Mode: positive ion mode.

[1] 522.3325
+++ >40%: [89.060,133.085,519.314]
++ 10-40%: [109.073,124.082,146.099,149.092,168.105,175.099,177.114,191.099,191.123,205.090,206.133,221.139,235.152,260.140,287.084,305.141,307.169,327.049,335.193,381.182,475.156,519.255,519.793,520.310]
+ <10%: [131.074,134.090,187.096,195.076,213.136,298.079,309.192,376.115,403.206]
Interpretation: Low-mass fragments fit 149.092 C5H13N2O3+, 89.060 C4H9O2+. Commonly read as 89.060 (polyethylene glycol unit), though other structures fit. Eluted at 3.8 min.

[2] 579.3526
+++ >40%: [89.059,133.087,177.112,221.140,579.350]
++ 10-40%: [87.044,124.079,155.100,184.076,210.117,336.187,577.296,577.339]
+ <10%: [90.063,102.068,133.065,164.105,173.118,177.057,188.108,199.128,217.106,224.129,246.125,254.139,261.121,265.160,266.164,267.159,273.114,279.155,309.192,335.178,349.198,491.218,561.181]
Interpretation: Best ion formula, uncertain: C32H51O9+. This scan alone may not settle the call. Eluted at 3.8 min.

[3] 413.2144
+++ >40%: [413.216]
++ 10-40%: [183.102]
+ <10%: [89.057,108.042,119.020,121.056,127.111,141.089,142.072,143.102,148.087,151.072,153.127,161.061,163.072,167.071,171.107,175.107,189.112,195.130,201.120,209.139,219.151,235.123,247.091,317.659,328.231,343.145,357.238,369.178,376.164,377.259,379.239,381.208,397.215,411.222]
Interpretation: Composition C19H34NaO8+; not identified further. Another ion of the same compound would help confirm this. Eluted at 3.8 min.

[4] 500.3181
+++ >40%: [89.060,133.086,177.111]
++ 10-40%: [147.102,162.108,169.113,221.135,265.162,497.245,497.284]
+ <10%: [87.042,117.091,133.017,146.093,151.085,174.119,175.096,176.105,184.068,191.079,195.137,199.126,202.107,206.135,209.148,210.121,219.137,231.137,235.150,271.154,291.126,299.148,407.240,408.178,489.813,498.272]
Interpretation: Low-mass fragments fit 147.102 C7H15O3+, 146.093 C5H12N3O2+, 89.060 C4H9O2+. Commonly read as 89.060 (polyethylene glycol unit), though other structures fit. Eluted at 3.8 min.

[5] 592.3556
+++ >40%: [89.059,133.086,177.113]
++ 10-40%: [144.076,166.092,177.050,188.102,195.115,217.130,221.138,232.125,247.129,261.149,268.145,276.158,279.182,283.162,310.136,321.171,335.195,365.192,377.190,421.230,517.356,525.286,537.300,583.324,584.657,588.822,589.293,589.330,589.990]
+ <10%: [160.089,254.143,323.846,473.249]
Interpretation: Low-mass fragments fit 89.059 C4H9O2+. Commonly read as 89.059 (polyethylene glycol unit), though other structures fit. Eluted at 3.8 min.

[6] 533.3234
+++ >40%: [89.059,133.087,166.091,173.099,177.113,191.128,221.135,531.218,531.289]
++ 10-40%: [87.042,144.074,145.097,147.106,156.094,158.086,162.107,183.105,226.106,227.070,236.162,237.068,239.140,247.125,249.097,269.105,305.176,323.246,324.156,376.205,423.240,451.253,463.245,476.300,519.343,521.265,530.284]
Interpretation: Fragments: 227.070 C14H11O3+, 191.128 C9H19O4+. Best ion formula, uncertain: C27H50O8P+. Eluted at 3.8 min.

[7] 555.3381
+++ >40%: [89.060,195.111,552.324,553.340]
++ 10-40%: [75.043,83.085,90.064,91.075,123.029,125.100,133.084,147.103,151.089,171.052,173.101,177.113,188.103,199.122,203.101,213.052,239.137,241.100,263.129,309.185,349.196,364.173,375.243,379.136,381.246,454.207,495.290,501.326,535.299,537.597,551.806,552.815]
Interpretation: Best ion formula, uncertain: C26H51O12+. This scan alone may not settle the call. Some main peaks are unassigned, so the spectrum may be mixed. Eluted at 3.8 min.

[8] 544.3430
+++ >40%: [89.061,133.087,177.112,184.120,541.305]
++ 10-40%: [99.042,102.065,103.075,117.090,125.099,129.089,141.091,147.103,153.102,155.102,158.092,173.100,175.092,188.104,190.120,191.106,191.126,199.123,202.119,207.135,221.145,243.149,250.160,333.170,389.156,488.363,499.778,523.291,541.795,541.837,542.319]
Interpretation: Low-mass fragments fit 158.092 C6H12N3O2+, 141.091 C8H13O2+, 103.075 C5H11O2+. Eluted at 3.8 min.
